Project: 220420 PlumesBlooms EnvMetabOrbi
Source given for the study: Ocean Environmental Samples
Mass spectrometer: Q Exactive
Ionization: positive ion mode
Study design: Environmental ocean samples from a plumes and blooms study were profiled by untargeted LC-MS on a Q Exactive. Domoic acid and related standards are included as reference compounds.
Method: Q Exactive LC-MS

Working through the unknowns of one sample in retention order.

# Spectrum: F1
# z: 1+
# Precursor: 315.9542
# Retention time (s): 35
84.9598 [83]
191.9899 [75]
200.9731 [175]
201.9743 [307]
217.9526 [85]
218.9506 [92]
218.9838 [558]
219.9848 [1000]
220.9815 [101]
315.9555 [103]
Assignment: Likely inorganic or metal-containing ion.

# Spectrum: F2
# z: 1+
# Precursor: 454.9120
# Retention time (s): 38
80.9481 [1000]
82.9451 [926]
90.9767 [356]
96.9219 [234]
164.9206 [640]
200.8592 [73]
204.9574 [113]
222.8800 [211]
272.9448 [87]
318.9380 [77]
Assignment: Likely inorganic or metal-containing ion.

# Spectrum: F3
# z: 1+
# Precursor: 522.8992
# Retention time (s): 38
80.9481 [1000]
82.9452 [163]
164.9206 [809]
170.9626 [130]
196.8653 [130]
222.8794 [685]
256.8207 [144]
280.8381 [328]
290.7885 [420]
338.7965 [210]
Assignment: Likely inorganic or metal-containing ion.
